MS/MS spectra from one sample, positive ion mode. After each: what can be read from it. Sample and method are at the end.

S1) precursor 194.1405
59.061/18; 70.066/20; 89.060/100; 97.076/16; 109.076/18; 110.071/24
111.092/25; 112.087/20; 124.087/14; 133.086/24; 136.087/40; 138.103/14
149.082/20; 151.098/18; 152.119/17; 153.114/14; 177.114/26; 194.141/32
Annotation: Ion formula C9H16N5+; adduct and structure open. This scan alone may not settle the call. (p = 0.97). Retention 7.8 min.
Peak formulas, by exact mass: 59.061 C2H7N2+ loss of C7H9N3 | 70.066 C4H8N+ loss of C5H8N4 | 97.076 C5H9N2+ loss of C4H7N3 | 109.076 C6H9N2+ loss of C3H7N3 | 110.071 C5H8N3+ loss of C4H8N2 | 111.092 C6H11N2+ loss of C3H5N3 | 112.087 C5H10N3+ loss of C4H6N2 | 124.087 C6H10N3+ loss of C3H6N2 | 136.087 C7H10N3+ loss of C2H6N2 | 138.103 C7H12N3+ loss of C2H4N2 | 149.082 C7H9N4+ loss of C2H7N | 151.098 C7H11N4+ loss of C2H5N | 152.119 C8H14N3+ loss of CH2N2 | 153.114 C7H13N4+ loss of C2H3N | 194.141 C9H16N5+ precursor

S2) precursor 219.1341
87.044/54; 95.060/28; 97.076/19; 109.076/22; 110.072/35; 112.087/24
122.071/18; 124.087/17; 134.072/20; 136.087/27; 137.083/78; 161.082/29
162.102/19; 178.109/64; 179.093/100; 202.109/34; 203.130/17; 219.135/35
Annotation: Precursor loses NH3 to 202.109. By mass alone: 162.102 C9H12N3+, 161.082 C8H9N4+, 137.083 C6H9N4+, 136.087 C7H10N3+, 134.072 C7H8N3+, 124.087 C6H10N3+, 122.071 C6H8N3+, 112.087 C5H10N3+, 110.072 C5H8N3+, 97.076 C5H9N2+, 87.044 C4H7O2+. Often a marker: 110.072 (histidine immonium); isomers are possible. Retention 7.7 min.

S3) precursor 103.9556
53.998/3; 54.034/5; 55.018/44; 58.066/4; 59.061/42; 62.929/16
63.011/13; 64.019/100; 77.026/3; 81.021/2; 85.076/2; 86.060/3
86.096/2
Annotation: Not annotated. Retention 7.4 min.

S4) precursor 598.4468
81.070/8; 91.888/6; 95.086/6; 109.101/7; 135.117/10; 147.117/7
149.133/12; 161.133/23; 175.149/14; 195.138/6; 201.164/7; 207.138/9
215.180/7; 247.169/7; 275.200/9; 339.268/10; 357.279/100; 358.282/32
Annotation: C37H60NO5+; most likely C37H56O5 as [M+NH4]+. No structure assigned. (p = 0.74). Retention 7.3 min.
Peak formulas, by exact mass: 81.070 C6H9+ | 95.086 C7H11+ | 109.101 C8H13+ | 135.117 C10H15+ | 147.117 C11H15+ | 149.133 C11H17+ | 161.133 C12H17+ | 175.149 C13H19+ | 195.138 C12H19O2+ | 201.164 C15H21+ | 207.138 C13H19O2+ | 215.180 C16H23+ | 247.169 C16H23O2+ | 275.200 C18H27O2+ | 339.268 C24H35O+ | 357.279 C24H37O2+

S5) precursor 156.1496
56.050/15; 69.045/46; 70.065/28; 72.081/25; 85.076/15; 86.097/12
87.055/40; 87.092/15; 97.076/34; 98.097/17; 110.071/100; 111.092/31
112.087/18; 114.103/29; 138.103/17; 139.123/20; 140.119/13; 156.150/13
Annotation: C8H18N3+; most likely C8H17N3 as [M+H]+. No structure assigned. (p = 0.84). Retention 7.7 min.
Peak formulas, by exact mass: 56.050 C3H6N+ loss of C5H12N2 | 69.045 C3H5N2+ loss of C5H13N | 70.065 C4H8N+ loss of C4H10N2 | 72.081 C4H10N+ loss of C4H8N2 | 85.076 C4H9N2+ loss of C4H9N | 86.097 C5H12N+ loss of C3H6N2 | 87.092 C4H11N2+ loss of C4H7N | 97.076 C5H9N2+ loss of C3H9N | 98.097 C6H12N+ loss of C2H6N2 | 111.092 C6H11N2+ loss of C2H7N | 112.087 C5H10N3+ loss of C3H8 | 114.103 C5H12N3+ loss of C3H6 | 139.123 C8H15N2+ loss of NH3 | 140.119 C7H14N3+ loss of CH4 | 156.150 C8H18N3+ precursor

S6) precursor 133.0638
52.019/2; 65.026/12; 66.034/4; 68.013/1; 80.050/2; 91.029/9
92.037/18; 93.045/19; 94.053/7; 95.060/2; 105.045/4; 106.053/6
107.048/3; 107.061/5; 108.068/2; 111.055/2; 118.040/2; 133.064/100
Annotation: Precursor loses HCN to 106.053. By mass alone: 118.040 C6H4N3+, 105.045 C6H5N2+, 93.045 C5H5N2+, 91.029 C5H3N2+, 66.034 C4H4N+. Retention 7.9 min.

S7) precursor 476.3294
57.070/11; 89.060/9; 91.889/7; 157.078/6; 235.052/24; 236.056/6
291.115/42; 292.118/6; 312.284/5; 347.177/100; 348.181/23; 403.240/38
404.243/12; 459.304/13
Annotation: Tentatively bis(2,4-ditert-butylphenyl) hydrogen phosphite, CC(C)(C)c1ccc(OP(O)Oc2ccc(C(C)(C)C)cc2C(C)(C)C)c(C(C)(C)C)c1 (C28H43O3P, [M+NH4]+). Likely class: Benzene and substituted derivatives. (p = 0.58). Retention 7.6 min.
Peak formulas, by exact mass: 57.070 C4H9+ | 235.052 C12H12O3P+ | 291.115 C16H20O3P+ loss of C12H27N | 347.177 C20H28O3P+ loss of C8H19N | 403.240 C24H36O3P+ loss of C4H11N | 459.304 C28H44O3P+ loss of NH3
Structure candidates for C28H43O3P [M+NH4]+, most likely first: bis(2,4-ditert-butylphenyl) hydrogen phosphite, CC(C)(C)c1ccc(OP(O)Oc2ccc(C(C)(C)C)cc2C(C)(C)C)c(C(C)(C)C)c1 (0.58) | not listed (0.42)

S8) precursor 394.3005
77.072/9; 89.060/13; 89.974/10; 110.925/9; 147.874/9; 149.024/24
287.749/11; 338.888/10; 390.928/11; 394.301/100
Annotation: Best ion formula, uncertain: C22H42NaO4+. What was isolated is the M+1 isotope of that ion. Retention 7.5 min.

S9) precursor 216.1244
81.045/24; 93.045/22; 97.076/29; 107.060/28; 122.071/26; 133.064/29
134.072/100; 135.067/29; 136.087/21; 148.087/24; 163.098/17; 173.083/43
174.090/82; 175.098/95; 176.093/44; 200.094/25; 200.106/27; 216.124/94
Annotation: Ion formula C11H14N5+; adduct and structure open. This scan alone may not settle the call. (p = 0.94). Retention 7.7 min.
Peak formulas, by exact mass: 81.045 C4H5N2+ loss of C7H9N3 | 93.045 C5H5N2+ loss of C6H9N3 | 97.076 C5H9N2+ loss of C6H5N3 | 107.060 C6H7N2+ loss of C5H7N3 | 122.071 C6H8N3+ loss of C5H6N2 | 133.064 C7H7N3+• | 134.072 C7H8N3+ loss of C4H6N2 | 135.067 C6H7N4+ loss of C5H7N | 136.087 C7H10N3+ loss of C4H4N2 | 148.087 C8H10N3+ loss of C3H4N2 | 163.098 C8H11N4+ loss of C3H3N | 173.083 C9H9N4+ loss of C2H5N | 174.090 C9H10N4+• | 175.098 C9H11N4+ loss of C2H3N | 176.093 C8H10N5+ loss of C3H4 | 200.094 C10H10N5+ loss of CH4 | 200.106 C11H12N4+• | 216.124 C11H14N5+ precursor

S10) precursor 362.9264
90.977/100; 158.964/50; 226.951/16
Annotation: Probably not a sample metabolite as such: salt cluster ion, C5H5O10Na6+. (p = 0.94). Retention 7.3 min.

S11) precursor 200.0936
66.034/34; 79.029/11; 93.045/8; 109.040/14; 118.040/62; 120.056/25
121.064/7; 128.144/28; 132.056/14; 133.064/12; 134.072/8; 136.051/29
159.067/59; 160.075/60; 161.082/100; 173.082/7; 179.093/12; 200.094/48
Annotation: Best ion formula, uncertain: C10H10N5+. This scan alone may not settle the call. (p = 0.73). Retention 7.6 min.
Peak formulas, by exact mass: 66.034 C4H4N+ loss of C6H6N4 | 79.029 C4H3N2+ loss of C6H7N3 | 93.045 C5H5N2+ loss of C5H5N3 | 118.040 C6H4N3+ loss of C4H6N2 | 120.056 C6H6N3+ loss of C4H4N2 | 132.056 C7H6N3+ loss of C3H4N2 | 133.064 C7H7N3+• | 134.072 C7H8N3+ loss of C3H2N2 | 159.067 C8H7N4+ loss of C2H3N | 160.075 C8H8N4+• | 161.082 C8H9N4+ loss of C2HN | 173.082 C9H9N4+ loss of HCN | 200.094 C10H10N5+ precursor

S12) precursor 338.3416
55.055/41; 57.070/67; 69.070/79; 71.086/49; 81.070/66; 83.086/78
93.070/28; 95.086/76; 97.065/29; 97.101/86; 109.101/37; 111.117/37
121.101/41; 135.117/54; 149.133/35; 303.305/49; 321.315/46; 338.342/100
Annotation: C22H44NO+; most likely C22H43NO as [M+H]+. No structure assigned. Likely class: Fatty Acyls. (p = 0.94). Retention 7.7 min.
Peak formulas, by exact mass: 55.055 C4H7+ | 57.070 C4H9+ | 69.070 C5H9+ | 71.086 C5H11+ | 81.070 C6H9+ | 83.086 C6H11+ | 93.070 C7H9+ | 95.086 C7H11+ | 97.065 C6H9O+ | 97.101 C7H13+ | 109.101 C8H13+ | 111.117 C8H15+ | 121.101 C9H13+ | 135.117 C10H15+ | 149.133 C11H17+ loss of C11H27NO | 303.305 C22H39+ loss of H2O + NH3 | 321.315 C22H41O+ loss of NH3 | 338.342 C22H44NO+ precursor

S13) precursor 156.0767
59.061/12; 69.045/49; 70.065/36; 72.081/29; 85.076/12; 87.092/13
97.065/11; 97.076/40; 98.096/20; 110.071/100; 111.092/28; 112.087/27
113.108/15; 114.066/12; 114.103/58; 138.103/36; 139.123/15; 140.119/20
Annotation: Tentatively histidine, NC(Cc1c[nH]cn1)C(=O)O (C6H9N3O2, [M+H]+). (p = 0.63). Retention 7.6 min.
Peak formulas, by exact mass: 59.061 C2H7N2+ loss of C4H3NO2 | 69.045 C3H5N2+ loss of C3H5NO2 | 70.065 C4H8N+ loss of C2H2N2O2 | 72.081 C4H10N+ loss of C2N2O2 | 85.076 C4H9N2+ loss of C2HNO2 | 97.076 C5H9N2+ loss of CHNO2 | 110.071 C5H8N3+ loss of CH2O2 | 112.087 C5H10N3+ loss of CO2 | 114.066 C4H8N3O+ loss of C2H2O
Structure candidates for C6H9N3O2 [M+H]+, most likely first: histidine, NC(Cc1c[nH]cn1)C(=O)O (0.63) | not listed (0.37)

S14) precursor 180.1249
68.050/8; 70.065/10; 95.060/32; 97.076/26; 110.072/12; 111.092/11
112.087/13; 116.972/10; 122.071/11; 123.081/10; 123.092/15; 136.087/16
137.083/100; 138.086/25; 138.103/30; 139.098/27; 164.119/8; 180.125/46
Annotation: Best ion formula, uncertain: C8H14N5+. (p = 0.58). Retention 7.3 min.
Peak formulas, by exact mass: 68.050 C4H6N+ loss of C4H8N4 | 70.065 C4H8N+ loss of C4H6N4 | 95.060 C5H7N2+ loss of C3H7N3 | 97.076 C5H9N2+ loss of C3H5N3 | 110.072 C5H8N3+ loss of C3H6N2 | 111.092 C6H11N2+ loss of C2H3N3 | 112.087 C5H10N3+ loss of C3H4N2 | 122.071 C6H8N3+ loss of C2H6N2 | 123.092 C7H11N2+ loss of CH3N3 | 136.087 C7H10N3+ loss of CH4N2 | 137.083 C6H9N4+ loss of C2H5N | 138.103 C7H12N3+ loss of CH2N2 | 139.098 C6H11N4+ loss of C2H3N | 180.125 C8H14N5+ precursor

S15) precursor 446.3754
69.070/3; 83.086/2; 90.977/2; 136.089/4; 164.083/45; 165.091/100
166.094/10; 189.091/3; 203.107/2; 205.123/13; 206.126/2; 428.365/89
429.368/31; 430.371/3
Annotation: Precursor loses H2O to 428.365. Ranked ion formulas (unconfirmed): C27H48N3O2+ 0.58. Top candidate: [M+H]+ of C27H47N3O2. Assuming C27H48N3O2+: peaks explained: 428.365 C27H46N3O+, 205.123 C13H17O2+, 165.091 C10H13O2+. Retention 7.4 min.

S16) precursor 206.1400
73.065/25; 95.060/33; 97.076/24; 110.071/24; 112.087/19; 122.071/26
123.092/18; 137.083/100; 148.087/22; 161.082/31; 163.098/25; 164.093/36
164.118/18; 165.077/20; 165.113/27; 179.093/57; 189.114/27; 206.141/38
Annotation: Best ion formula, uncertain: C10H16N5+. (p = 0.68). Retention 7.8 min.
Peak formulas, by exact mass: 95.060 C5H7N2+ loss of C5H9N3 | 97.076 C5H9N2+ loss of C5H7N3 | 110.071 C5H8N3+ loss of C5H8N2 | 112.087 C5H10N3+ loss of C5H6N2 | 122.071 C6H8N3+ loss of C4H8N2 | 123.092 C7H11N2+ loss of C3H5N3 | 137.083 C6H9N4+ loss of C4H7N | 148.087 C8H10N3+ loss of C2H6N2 | 161.082 C8H9N4+ loss of C2H7N | 163.098 C8H11N4+ loss of C2H5N | 164.093 C7H10N5+ loss of C3H6 | 164.118 C9H14N3+ loss of CH2N2 | 165.113 C8H13N4+ loss of C2H3N | 189.114 C10H13N4+ loss of NH3 | 206.141 C10H16N5+ precursor

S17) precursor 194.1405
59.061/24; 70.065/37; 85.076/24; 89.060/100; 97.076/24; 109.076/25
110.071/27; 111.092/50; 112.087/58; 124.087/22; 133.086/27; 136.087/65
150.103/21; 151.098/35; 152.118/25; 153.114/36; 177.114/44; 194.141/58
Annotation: Ion formula C9H16N5+; adduct and structure open. This scan alone may not settle the call. (p = 0.92). Retention 7.4 min.
Peak formulas, by exact mass: 59.061 C2H7N2+ loss of C7H9N3 | 70.065 C4H8N+ loss of C5H8N4 | 85.076 C4H9N2+ loss of C5H7N3 | 97.076 C5H9N2+ loss of C4H7N3 | 109.076 C6H9N2+ loss of C3H7N3 | 110.071 C5H8N3+ loss of C4H8N2 | 111.092 C6H11N2+ loss of C3H5N3 | 112.087 C5H10N3+ loss of C4H6N2 | 124.087 C6H10N3+ loss of C3H6N2 | 136.087 C7H10N3+ loss of C2H6N2 | 150.103 C8H12N3+ loss of CH4N2 | 151.098 C7H11N4+ loss of C2H5N | 152.118 C8H14N3+ loss of CH2N2 | 153.114 C7H13N4+ loss of C2H3N | 194.141 C9H16N5+ precursor

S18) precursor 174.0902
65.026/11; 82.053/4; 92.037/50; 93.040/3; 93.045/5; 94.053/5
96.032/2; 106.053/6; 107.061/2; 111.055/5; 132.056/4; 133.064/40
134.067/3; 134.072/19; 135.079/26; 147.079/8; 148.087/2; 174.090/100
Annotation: Precursor loses HCN to 147.079. By mass alone: 134.072 C7H8N3+, 132.056 C7H6N3+. Retention 7.8 min.

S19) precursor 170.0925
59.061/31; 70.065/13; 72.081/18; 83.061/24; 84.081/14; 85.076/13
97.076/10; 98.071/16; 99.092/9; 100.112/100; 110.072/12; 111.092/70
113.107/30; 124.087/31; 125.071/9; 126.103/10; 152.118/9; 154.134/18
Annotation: C7H12N3O2+; most likely C7H11N3O2 as [M+H]+. No structure assigned. (p = 0.79). Retention 7.5 min.
Peak formulas, by exact mass: 59.061 C2H7N2+ loss of C5H5NO2 | 70.065 C4H8N+ loss of C3H4N2O2 | 72.081 C4H10N+ loss of C3H2N2O2 | 83.061 C4H7N2+ loss of C3H5NO2 | 84.081 C5H10N+ loss of C2H2N2O2 | 85.076 C4H9N2+ loss of C3H3NO2 | 97.076 C5H9N2+ loss of C2H3NO2 | 98.071 C4H8N3+ loss of C3H4O2 | 99.092 C5H11N2+ loss of C2HNO2 | 110.072 C5H8N3+ loss of C2H4O2 | 111.092 C6H11N2+ loss of CHNO2 | 124.087 C6H10N3+ loss of CH2O2 | 125.071 C6H9N2O+ loss of CH3NO | 126.103 C6H12N3+ loss of CO2
Structure candidates, most likely first: 1-Methyl-L-histidine, Cn1cnc(CC(N)C(=O)O)c1 as [M+H]+ (0.06) | 3-methylhistidine, C[n+]1c[nH]cc1CC(N)C(=O)O as [M+H]+ (0.06) | 2-(1H-imidazol-5-ylmethylamino)propanoic acid, CC(NCc1cnc[nH]1)C(=O)O as [M+H]+ (0.04) | not listed (0.84)

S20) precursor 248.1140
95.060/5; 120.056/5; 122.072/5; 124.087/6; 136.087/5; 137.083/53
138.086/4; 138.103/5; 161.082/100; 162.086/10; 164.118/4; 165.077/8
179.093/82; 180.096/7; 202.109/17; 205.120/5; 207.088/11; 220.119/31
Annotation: Best ion formula, uncertain: C11H14N5O2+. (p = 0.61). Retention 7.7 min.
Peak formulas, by exact mass: 95.060 C5H7N2+ loss of C6H7N3O2 | 120.056 C6H6N3+ loss of C5H8N2O2 | 122.072 C6H8N3+ loss of C5H6N2O2 | 124.087 C6H10N3+ loss of C5H4N2O2 | 136.087 C7H10N3+ loss of C4H4N2O2 | 137.083 C6H9N4+ loss of C5H5NO2 | 138.103 C7H12N3+ loss of C4H2N2O2 | 161.082 C8H9N4+ loss of C3H5NO2 | 164.118 C9H14N3+ loss of C2N2O2 | 165.077 C7H9N4O+ loss of C4H5NO | 179.093 C8H11N4O+ loss of C3H3NO | 202.109 C10H12N5+ loss of CH2O2 | 207.088 C9H11N4O2+ loss of C2H3N | 220.119 C10H14N5O+ loss of CO

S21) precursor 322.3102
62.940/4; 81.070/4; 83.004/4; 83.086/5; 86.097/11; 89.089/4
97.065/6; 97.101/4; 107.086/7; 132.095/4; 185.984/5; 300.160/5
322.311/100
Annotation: Best ion formula, uncertain: C21H40NO+. (p = 0.79). Retention 7.5 min.
Peak formulas, by exact mass: 81.070 C6H9+ | 83.086 C6H11+ | 86.097 C5H12N+ | 97.065 C6H9O+ | 97.101 C7H13+ | 107.086 C8H11+ | 322.311 C21H40NO+ precursor
Structure candidates for C21H39NO [M+H]+, most likely first: N-cyclopropyloctadec-9-enamide, CCCCCCCCC=CCCCCCCCC(=O)NC1CC1 (0.06) | N-propan-2-yloctadeca-9,12-dienamide, CCCCCC=CCC=CCCCCCCCC(=O)NC(C)C (0.06) | not listed (0.88)

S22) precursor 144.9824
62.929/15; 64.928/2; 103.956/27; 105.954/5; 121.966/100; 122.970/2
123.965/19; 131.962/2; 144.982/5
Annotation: Reads as inorganic or metal-containing ion. (p = 0.80). Retention 7.3 min.

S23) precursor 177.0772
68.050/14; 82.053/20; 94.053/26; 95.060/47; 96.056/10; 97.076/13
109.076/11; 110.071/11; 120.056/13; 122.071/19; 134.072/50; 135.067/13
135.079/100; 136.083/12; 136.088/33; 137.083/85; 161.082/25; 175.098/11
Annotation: Best ion formula, uncertain: C8H9N4O+. (p = 0.85). Retention 7.5 min.
Peak formulas, by exact mass: 68.050 C4H6N+ loss of C4H3N3O | 94.053 C5H6N2+• | 95.060 C5H7N2+ loss of C3H2N2O | 96.056 C4H6N3+ loss of C4H3NO | 109.076 C6H9N2+ loss of C2N2O | 110.071 C5H8N3+ loss of C3HNO | 120.056 C6H6N3+ loss of C2H3NO | 122.071 C6H8N3+ loss of C2HNO | 134.072 C7H8N3+ loss of HNCO | 135.067 C6H7N4+ loss of C2H2O | 135.079 C7H9N3+•

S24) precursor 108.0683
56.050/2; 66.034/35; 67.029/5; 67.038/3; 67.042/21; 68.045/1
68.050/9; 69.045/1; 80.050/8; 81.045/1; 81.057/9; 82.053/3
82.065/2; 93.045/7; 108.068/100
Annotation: Precursor loses HCN to 81.057. By mass alone: 93.045 C5H5N2+, 80.050 C5H6N+, 68.050 C4H6N+, 67.029 C3H3N2+, 66.034 C4H4N+. Retention 7.4 min.

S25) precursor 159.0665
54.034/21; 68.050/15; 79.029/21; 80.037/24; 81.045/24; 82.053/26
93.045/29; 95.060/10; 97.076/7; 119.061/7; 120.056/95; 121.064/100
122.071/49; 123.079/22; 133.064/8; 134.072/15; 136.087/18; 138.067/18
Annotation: Best ion formula, uncertain: C8H7N4+. This ion alone may not settle the call. Retention 7.6 min.

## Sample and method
Organism or sample type: Homo sapiens
Acquired on: Q Exactive
Study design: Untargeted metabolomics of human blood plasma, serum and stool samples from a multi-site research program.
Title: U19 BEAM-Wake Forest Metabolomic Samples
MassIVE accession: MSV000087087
